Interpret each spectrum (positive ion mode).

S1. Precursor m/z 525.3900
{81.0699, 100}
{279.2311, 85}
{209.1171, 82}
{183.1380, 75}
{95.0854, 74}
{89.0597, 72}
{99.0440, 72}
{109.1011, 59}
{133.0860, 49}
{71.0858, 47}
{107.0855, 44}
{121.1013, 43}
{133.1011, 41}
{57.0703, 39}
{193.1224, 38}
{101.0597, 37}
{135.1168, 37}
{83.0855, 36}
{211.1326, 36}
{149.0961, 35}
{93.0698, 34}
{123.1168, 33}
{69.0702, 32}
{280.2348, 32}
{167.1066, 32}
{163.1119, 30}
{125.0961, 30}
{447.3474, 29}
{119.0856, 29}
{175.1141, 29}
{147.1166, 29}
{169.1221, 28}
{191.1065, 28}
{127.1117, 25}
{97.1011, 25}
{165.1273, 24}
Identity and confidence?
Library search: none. Tentative formulas, best first: C29H53N2O6+ (100% of fragment height); C27H58O7P+ (100% of fragment height). By mass alone: 147.1166 C11H15+, 135.1168 C10H15+, 133.1011 C10H13+, 123.1168 C9H15+, 119.0856 C9H11+, 109.1011 C8H13+, 107.0855 C8H11+, 97.1011 C7H13+, 95.0854 C7H11+, 93.0698 C7H9+, 89.0597 C4H9O2+, 83.0855 C6H11+, 81.0699 C6H9+, 71.0858 C5H11+, 69.0702 C5H9+, 57.0703 C4H9+. Possible markers: 89.0597 (polyethylene glycol unit). tR 333 s.

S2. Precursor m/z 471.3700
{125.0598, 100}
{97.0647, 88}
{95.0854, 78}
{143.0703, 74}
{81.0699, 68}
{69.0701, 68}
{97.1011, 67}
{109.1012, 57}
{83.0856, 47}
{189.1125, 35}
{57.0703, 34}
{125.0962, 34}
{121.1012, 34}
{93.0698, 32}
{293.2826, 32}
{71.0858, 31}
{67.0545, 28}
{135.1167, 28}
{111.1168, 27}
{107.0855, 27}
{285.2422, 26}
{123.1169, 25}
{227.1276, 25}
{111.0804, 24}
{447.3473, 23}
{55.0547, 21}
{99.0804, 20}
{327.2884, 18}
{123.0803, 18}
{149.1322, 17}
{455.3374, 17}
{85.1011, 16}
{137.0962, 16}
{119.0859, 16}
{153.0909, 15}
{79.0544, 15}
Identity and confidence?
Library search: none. Tentative formulas, best first: C27H51O6+ (100% of fragment height). By mass alone: 149.1322 C11H17+, 135.1167 C10H15+, 123.1169 C9H15+, 119.0859 C9H11+, 111.1168 C8H15+, 109.1012 C8H13+, 107.0855 C8H11+, 97.1011 C7H13+, 95.0854 C7H11+, 93.0698 C7H9+, 85.1011 C6H13+, 83.0856 C6H11+, 81.0699 C6H9+, 79.0544 C6H7+, 71.0858 C5H11+, 69.0701 C5H9+, 67.0545 C5H7+, 57.0703 C4H9+, 55.0547 C4H7+. tR 333 s.

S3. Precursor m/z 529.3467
{319.2237, 100} C18H32NaO3+
{529.3513, 64} C30H50NaO6+ precursor
{233.1145, 38} C12H18NaO3+
{95.0854, 23} C7H11+
{119.0855, 22} C9H11+
{320.2271, 22}
{81.0700, 22} C6H9+
{99.0440, 20} C5H7O2+
{211.1328, 15} C12H19O3+
{133.1012, 15} C10H13+
{109.1012, 15} C8H13+
{57.0703, 15} C4H9+
{71.0857, 15} C5H11+
{193.1225, 14} C12H17O2+
{101.0597, 14} C5H9O2+
{85.0648, 14} C5H9O+
{107.0855, 13} C8H11+
{113.0597, 12} C6H9O2+
{93.0698, 12} C7H9+
{125.0963, 12}
{195.1385, 12} C12H19O2+
{83.0855, 11} C6H11+
{89.0597, 11}
{121.1014, 11}
{97.1012, 10} C7H13+
{151.1115, 10} C10H15O+
{73.0286, 10} C3H5O2+
{135.1171, 10} C10H15+
{109.0650, 9} C7H9O+
{97.0648, 9} C6H9O+
{111.0803, 9} C7H11O+
{69.0702, 9} C5H9+
{175.1141, 9}
{121.0648, 9} C8H9O+
{95.0491, 9} C6H7O+
{283.2625, 8} C18H35O2+
Best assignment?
Ion C30H50NaO6+, likely [M+Na]+ of C30H50O6; structure open. Confidence 0.77. tR 334 s.

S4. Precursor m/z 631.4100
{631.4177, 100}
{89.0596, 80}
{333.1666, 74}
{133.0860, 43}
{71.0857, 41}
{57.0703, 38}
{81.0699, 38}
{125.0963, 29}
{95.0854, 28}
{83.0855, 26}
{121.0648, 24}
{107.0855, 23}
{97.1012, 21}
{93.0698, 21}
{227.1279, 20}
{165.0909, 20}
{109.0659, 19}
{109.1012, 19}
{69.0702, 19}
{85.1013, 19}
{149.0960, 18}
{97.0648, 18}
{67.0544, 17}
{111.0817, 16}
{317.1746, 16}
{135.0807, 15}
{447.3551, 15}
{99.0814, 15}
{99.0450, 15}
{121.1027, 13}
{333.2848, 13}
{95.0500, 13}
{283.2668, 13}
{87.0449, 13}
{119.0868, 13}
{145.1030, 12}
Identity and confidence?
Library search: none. No formula scored well. By mass alone: 109.1012 C8H13+, 109.0659 C7H9O+, 107.0855 C8H11+, 99.0814 C6H11O+, 99.0450 C5H7O2+, 97.1012 C7H13+, 95.0854 C7H11+, 95.0500 C6H7O+, 93.0698 C7H9+, 89.0596 C4H9O2+, 87.0449 C4H7O2+, 85.1013 C6H13+, 83.0855 C6H11+, 81.0699 C6H9+, 71.0857 C5H11+, 69.0702 C5H9+, 67.0544 C5H7+, 57.0703 C4H9+. Possible markers: 89.0596 (polyethylene glycol unit). tR 335 s.

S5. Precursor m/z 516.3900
{183.1017, 100} C10H15O3+
{227.1274, 75} C12H19O4+
{57.0703, 47} C4H9+
{125.0962, 44}
{95.0490, 43} C6H7O+
{165.0909, 41} C10H13O2+
{357.2267, 41} C19H33O6+
{81.0699, 40} C6H9+
{83.0856, 40} C6H11+
{481.3513, 38} C28H49O6+
{95.0854, 37} C7H11+
{245.1378, 35} C12H21O5+
{97.1012, 35} C7H13+
{189.1120, 31} C9H17O4+
{153.0910, 29} C9H13O2+
{127.1118, 29} C8H15O+
{209.1174, 28} C12H17O3+
{311.2573, 28} C19H35O3+
{111.0805, 27} C7H11O+
{109.1013, 24} C8H13+
{93.0698, 22} C7H9+
{213.1121, 22} C11H17O4+
{207.1018, 22} C12H15O3+
{327.2518, 21} C19H35O4+
{107.0855, 19} C8H11+
{71.0857, 19} C5H11+
{121.1026, 18}
{125.0599, 18} C7H9O2+
{69.0701, 18} C5H9+
{123.0804, 17}
{447.3463, 16}
{67.0546, 14} C5H7+
{99.0440, 14} C5H7O2+
{97.0658, 14} C6H9O+
{482.3541, 13}
{85.1011, 13} C6H13+
Annotation?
Best ion formula, uncertain: C28H54NO7+. tR 335 s.

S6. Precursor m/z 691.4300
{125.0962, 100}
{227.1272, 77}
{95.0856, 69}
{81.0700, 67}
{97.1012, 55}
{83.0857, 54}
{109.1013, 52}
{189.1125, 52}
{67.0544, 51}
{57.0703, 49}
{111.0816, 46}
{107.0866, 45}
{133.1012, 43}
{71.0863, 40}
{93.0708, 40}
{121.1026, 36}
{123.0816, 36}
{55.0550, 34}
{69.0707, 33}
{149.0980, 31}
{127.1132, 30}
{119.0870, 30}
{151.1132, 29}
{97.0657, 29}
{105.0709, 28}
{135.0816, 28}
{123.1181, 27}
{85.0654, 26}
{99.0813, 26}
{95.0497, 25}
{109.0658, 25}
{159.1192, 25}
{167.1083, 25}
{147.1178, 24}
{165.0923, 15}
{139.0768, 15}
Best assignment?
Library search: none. No formula scored well. By mass alone: 147.1178 C11H15+, 133.1012 C10H13+, 111.0816 C7H11O+, 109.1013 C8H13+, 109.0658 C7H9O+, 107.0866 C8H11+, 105.0709 C8H9+, 99.0813 C6H11O+, 97.1012 C7H13+, 97.0657 C6H9O+, 95.0856 C7H11+, 95.0497 C6H7O+, 93.0708 C7H9+, 85.0654 C5H9O+, 83.0857 C6H11+, 81.0700 C6H9+, 71.0863 C5H11+, 69.0707 C5H9+, 67.0544 C5H7+, 57.0703 C4H9+, 55.0550 C4H7+. tR 333 s.

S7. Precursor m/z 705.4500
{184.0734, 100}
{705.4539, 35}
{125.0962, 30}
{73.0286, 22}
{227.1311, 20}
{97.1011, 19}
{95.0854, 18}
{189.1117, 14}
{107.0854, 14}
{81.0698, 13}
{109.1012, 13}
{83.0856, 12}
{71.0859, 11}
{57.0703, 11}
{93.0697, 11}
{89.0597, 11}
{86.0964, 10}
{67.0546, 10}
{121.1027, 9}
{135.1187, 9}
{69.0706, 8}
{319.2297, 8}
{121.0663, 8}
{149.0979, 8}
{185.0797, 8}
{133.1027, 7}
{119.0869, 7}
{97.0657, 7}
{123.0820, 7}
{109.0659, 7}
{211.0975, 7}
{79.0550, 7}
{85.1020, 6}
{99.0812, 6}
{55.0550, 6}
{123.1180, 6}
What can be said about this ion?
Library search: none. No formula scored well. By mass alone: 123.1180 C9H15+, 109.1012 C8H13+, 109.0659 C7H9O+, 107.0854 C8H11+, 99.0812 C6H11O+, 97.1011 C7H13+, 97.0657 C6H9O+, 95.0854 C7H11+, 93.0697 C7H9+, 89.0597 C4H9O2+, 86.0964 C5H12N+, 85.1020 C6H13+, 83.0856 C6H11+, 81.0698 C6H9+, 79.0550 C6H7+, 73.0286 C3H5O2+, 71.0859 C5H11+, 69.0706 C5H9+, 67.0546 C5H7+, 57.0703 C4H9+, 55.0550 C4H7+. tR 332 s.

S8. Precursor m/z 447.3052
{447.3089, 100} C25H44NaO5+ precursor
{321.2393, 64} C18H34NaO3+
{95.0856, 18} C7H11+
{81.0700, 16} C6H9+
{57.0703, 15} C4H9+
{322.2431, 13}
{149.0597, 13} C9H9O2+
{187.1483, 12} C14H19+
{323.2535, 12} C18H36NaO3+
{109.1013, 11} C8H13+
{71.0858, 11} C5H11+
{107.0857, 9} C8H11+
{93.0708, 9} C7H9+
{121.1026, 9}
{83.0863, 8} C6H11+
{165.0542, 8} C9H9O3+
{97.1021, 8} C7H13+
{201.1307, 8}
{69.0707, 7} C5H9+
{375.2237, 6}
{125.0980, 6}
{85.1021, 6} C6H13+
{67.0551, 6} C5H7+
{319.1599, 6}
{95.0501, 6} C6H7O+
{55.0551, 6} C4H7+
{135.1185, 6}
{123.1179, 5} C9H15+
{161.1335, 4} C12H17+
{133.1020, 4} C10H13+
{119.0860, 4} C9H11+
{159.1181, 3}
{97.0657, 3} C6H9O+
{145.1024, 3} C11H13+
{428.3641, 3}
{105.0706, 3} C8H9+
What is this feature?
Ion C25H44NaO5+, likely [M+Na]+ of C25H44O5; structure open. Confidence 0.74. tR 334 s.

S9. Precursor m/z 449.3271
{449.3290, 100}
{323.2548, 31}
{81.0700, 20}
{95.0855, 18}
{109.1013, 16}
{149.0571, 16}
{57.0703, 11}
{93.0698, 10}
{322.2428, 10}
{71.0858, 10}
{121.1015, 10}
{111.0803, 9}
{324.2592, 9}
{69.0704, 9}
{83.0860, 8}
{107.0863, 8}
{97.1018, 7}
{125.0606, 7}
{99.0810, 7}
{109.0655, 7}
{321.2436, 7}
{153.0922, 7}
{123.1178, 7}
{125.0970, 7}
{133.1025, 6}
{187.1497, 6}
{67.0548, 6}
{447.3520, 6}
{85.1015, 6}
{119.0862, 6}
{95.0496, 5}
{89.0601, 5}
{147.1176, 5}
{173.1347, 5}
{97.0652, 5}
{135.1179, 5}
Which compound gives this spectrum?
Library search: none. No formula scored well. By mass alone: 153.0922 C9H13O2+, 147.1176 C11H15+, 135.1179 C10H15+, 125.0606 C7H9O2+, 123.1178 C9H15+, 119.0862 C9H11+, 109.1013 C8H13+, 109.0655 C7H9O+, 107.0863 C8H11+, 97.1018 C7H13+, 95.0855 C7H11+, 93.0698 C7H9+, 89.0601 C4H9O2+, 85.1015 C6H13+, 83.0860 C6H11+, 81.0700 C6H9+, 71.0858 C5H11+, 69.0704 C5H9+, 67.0548 C5H7+, 57.0703 C4H9+. Possible markers: 89.0601 (polyethylene glycol unit). tR 333 s.

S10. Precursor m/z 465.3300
{465.3333, 100} C29H46NaO3+ precursor
{89.0597, 29}
{71.0858, 24} C5H11+
{57.0703, 21} C4H9+
{133.0861, 20}
{239.1488, 17}
{85.1012, 16} C6H13+
{95.0855, 10} C7H11+
{81.0700, 10} C6H9+
{171.1380, 7} C10H19O2+
{449.3845, 6}
{109.1012, 6} C8H13+
{73.0287, 5} C3H5O2+
{69.0701, 5} C5H9+
{447.3476, 5}
{67.0545, 4} C5H7+
{121.1012, 4}
{177.1145, 4}
{107.0855, 4} C8H11+
{83.0855, 4} C6H11+
{97.1012, 4} C7H13+
{135.1173, 4} C10H15+
{133.1010, 4} C10H13+
{93.0708, 3} C7H9+
{97.0657, 3} C6H9O+
{339.1883, 3}
{105.0711, 3} C8H9+
{125.0613, 3}
{123.1183, 3}
{85.0656, 3} C5H9O+
{99.0448, 3} C5H7O2+
{95.0501, 2} C6H7O+
{151.1134, 2}
{109.0658, 2} C7H9O+
{177.1293, 2}
{119.0869, 2}
What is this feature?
Best ion formula, uncertain: C29H46NaO3+. Another ion of the same compound would help confirm this. Confidence 0.70. tR 335 s.

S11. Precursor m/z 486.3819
{327.2886, 100} C20H39O3+
{95.0855, 93} C7H11+
{97.1012, 87} C7H13+
{81.0700, 86} C6H9+
{69.0701, 77} C5H9+
{125.0598, 77} C7H9O2+
{83.0856, 76} C6H11+
{97.0648, 70} C6H9O+
{451.3419, 60} C27H47O5+
{57.0703, 60} C4H9+
{71.0857, 59} C5H11+
{109.1012, 49} C8H13+
{121.1011, 45}
{143.0703, 43} C7H11O3+
{111.1168, 42} C8H15+
{93.0698, 38} C7H9+
{153.0910, 35} C9H13O2+
{111.0806, 35} C7H11O+
{447.3463, 34}
{107.0855, 32} C8H11+
{291.2668, 31} C20H35O+
{109.0648, 30} C7H9O+
{85.1012, 29} C6H13+
{123.1169, 29} C9H15+
{95.0490, 29} C6H7O+
{125.0961, 28}
{67.0545, 28} C5H7+
{189.1127, 26} C9H17O4+
{135.1167, 25} C10H15+
{99.0804, 24} C6H11O+
{123.0803, 24}
{452.3463, 23}
{293.2837, 22} C20H37O+
{55.0546, 21} C4H7+
{183.1017, 21} C10H15O3+
{165.0932, 20}
Annotation?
Best ion formula, uncertain: C27H52NO6+. Confidence 0.59. tR 335 s.

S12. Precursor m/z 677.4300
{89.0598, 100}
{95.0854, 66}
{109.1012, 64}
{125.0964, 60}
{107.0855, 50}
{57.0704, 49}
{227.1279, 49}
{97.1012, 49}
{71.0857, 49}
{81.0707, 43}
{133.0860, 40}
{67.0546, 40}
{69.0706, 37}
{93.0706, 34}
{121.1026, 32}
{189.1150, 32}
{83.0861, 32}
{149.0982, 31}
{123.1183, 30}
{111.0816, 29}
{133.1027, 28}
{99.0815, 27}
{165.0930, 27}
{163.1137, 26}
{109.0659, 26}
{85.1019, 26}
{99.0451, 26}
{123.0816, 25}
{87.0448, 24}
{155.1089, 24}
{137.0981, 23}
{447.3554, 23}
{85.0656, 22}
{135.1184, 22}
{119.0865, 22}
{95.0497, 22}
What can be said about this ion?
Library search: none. No formula scored well. By mass alone: 119.0865 C9H11+, 111.0816 C7H11O+, 109.1012 C8H13+, 109.0659 C7H9O+, 107.0855 C8H11+, 99.0815 C6H11O+, 99.0451 C5H7O2+, 97.1012 C7H13+, 95.0854 C7H11+, 95.0497 C6H7O+, 93.0706 C7H9+, 89.0598 C4H9O2+, 87.0448 C4H7O2+, 85.1019 C6H13+, 85.0656 C5H9O+, 83.0861 C6H11+, 81.0707 C6H9+, 71.0857 C5H11+, 69.0706 C5H9+, 67.0546 C5H7+, 57.0704 C4H9+. Possible markers: 89.0598 (polyethylene glycol unit). tR 334 s.

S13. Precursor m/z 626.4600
{81.0699, 100} C6H9+
{95.0855, 88} C7H11+
{183.1016, 82} C10H15O3+
{293.1744, 79} C17H25O4+
{149.0960, 75}
{99.0440, 72} C5H7O2+
{109.1012, 71} C8H13+
{195.1014, 58} C11H15O3+
{167.1068, 57} C10H15O2+
{107.0855, 56} C8H11+
{125.0962, 56}
{121.1012, 55}
{165.0910, 54} C10H13O2+
{89.0597, 54}
{153.0910, 53} C9H13O2+
{109.0648, 50} C7H9O+
{93.0698, 48} C7H9+
{119.0854, 45} C9H11+
{133.1028, 41}
{71.0857, 41} C5H11+
{111.0804, 41} C7H11O+
{69.0701, 40} C5H9+
{275.1633, 39} C17H23O3+
{57.0703, 38} C4H9+
{137.0964, 38} C9H13O+
{95.0490, 37} C6H7O+
{151.1119, 36} C10H15O+
{135.0806, 36}
{135.1171, 35} C10H15+
{147.1165, 35} C11H15+
{277.2202, 33}
{123.0804, 32}
{163.1117, 32} C11H15O+
{97.1012, 32} C7H13+
{67.0544, 31} C5H7+
{83.0857, 30} C6H11+
What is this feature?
Best ion formula, uncertain: C35H64NO8+. Confidence 0.67. tR 334 s.

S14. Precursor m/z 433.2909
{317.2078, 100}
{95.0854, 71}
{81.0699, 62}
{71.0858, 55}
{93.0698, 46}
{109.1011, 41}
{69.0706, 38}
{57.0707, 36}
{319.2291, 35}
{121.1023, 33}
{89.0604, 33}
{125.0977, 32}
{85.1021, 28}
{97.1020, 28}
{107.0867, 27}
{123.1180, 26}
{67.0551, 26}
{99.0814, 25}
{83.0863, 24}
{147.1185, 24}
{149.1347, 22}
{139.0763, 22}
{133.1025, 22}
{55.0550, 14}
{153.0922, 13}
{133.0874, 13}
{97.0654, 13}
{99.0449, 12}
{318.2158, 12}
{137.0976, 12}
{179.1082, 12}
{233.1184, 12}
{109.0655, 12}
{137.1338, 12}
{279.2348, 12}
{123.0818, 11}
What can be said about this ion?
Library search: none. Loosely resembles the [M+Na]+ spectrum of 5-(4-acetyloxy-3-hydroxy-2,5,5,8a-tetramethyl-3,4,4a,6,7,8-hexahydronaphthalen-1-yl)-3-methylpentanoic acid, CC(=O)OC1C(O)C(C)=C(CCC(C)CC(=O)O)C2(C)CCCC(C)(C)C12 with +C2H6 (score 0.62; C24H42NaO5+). Tentative formulas, best first: C21H41N2O7+ (91% of fragment height). By mass alone: 153.0922 C9H13O2+, 123.1180 C9H15+, 109.1011 C8H13+, 109.0655 C7H9O+, 107.0867 C8H11+, 99.0814 C6H11O+, 99.0449 C5H7O2+, 97.1020 C7H13+, 97.0654 C6H9O+, 95.0854 C7H11+, 93.0698 C7H9+, 89.0604 C4H9O2+, 85.1021 C6H13+, 83.0863 C6H11+, 81.0699 C6H9+, 71.0858 C5H11+, 69.0706 C5H9+, 67.0551 C5H7+, 57.0707 C4H9+, 55.0550 C4H7+. Possible markers: 89.0604 (polyethylene glycol unit). tR 333 s.

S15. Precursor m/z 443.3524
{443.3522, 100} C29H47O3+ precursor
{95.0854, 22} C7H11+
{239.1792, 20} C18H23+
{71.0858, 19} C5H11+
{81.0699, 19} C6H9+
{57.0703, 16} C4H9+
{69.0701, 16} C5H9+
{109.1011, 15} C8H13+
{85.1011, 14} C6H13+
{97.1010, 13} C7H13+
{83.0855, 13} C6H11+
{425.3414, 12} C29H45O2+
{257.1934, 11}
{107.0855, 9} C8H11+
{133.1012, 8} C10H13+
{183.1169, 8} C14H15+
{127.0755, 8} C7H11O2+
{151.1480, 8} C11H19+
{145.1012, 7} C11H13+
{147.1169, 7} C11H15+
{93.0699, 7} C7H9+
{111.1167, 7} C8H15+
{197.1324, 7} C15H17+
{199.1484, 7} C15H19+
{379.3360, 6} C28H43+
{157.1011, 6} C12H13+
{135.1166, 6} C10H15+
{161.1344, 6}
{119.0854, 6} C9H11+
{105.0700, 6} C8H9+
{407.3398, 6}
{285.1839, 6} C19H25O2+
{123.1168, 6} C9H15+
{185.1326, 5} C14H17+
{99.0803, 5} C6H11O+
{159.1171, 5} C12H15+
What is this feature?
The ion is C29H47O3+. This scan alone may not settle the call. Confidence 0.96. tR 335 s.

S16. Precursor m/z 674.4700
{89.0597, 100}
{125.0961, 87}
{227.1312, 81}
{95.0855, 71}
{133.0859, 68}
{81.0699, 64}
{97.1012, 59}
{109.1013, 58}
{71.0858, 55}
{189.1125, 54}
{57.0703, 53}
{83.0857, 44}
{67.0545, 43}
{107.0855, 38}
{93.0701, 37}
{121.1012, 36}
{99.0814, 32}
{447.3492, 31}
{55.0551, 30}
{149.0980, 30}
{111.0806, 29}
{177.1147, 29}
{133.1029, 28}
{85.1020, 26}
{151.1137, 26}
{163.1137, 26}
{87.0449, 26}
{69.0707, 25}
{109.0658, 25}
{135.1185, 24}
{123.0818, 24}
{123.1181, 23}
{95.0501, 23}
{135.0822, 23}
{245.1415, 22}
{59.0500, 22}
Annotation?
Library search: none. Tentative formulas, best first: C36H69NO8P+ (96% of fragment height). By mass alone: 109.1013 C8H13+, 109.0658 C7H9O+, 107.0855 C8H11+, 99.0814 C6H11O+, 97.1012 C7H13+, 95.0855 C7H11+, 95.0501 C6H7O+, 93.0701 C7H9+, 89.0597 C4H9O2+, 87.0449 C4H7O2+, 85.1020 C6H13+, 83.0857 C6H11+, 81.0699 C6H9+, 71.0858 C5H11+, 69.0707 C5H9+, 67.0545 C5H7+, 59.0500 C3H7O+, 57.0703 C4H9+, 55.0551 C4H7+. Possible markers: 89.0597 (polyethylene glycol unit). tR 334 s.

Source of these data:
Organism: Homo sapiens
MS platform: Q Exactive
Preparation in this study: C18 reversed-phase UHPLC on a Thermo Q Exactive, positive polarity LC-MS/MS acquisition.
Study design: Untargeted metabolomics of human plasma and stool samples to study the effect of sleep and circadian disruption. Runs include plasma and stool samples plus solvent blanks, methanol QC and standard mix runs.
Material: feces
Method: C18 RP-UHPLC, positive mode, Q Exactive
Data set: ONR HumanStudy
MassIVE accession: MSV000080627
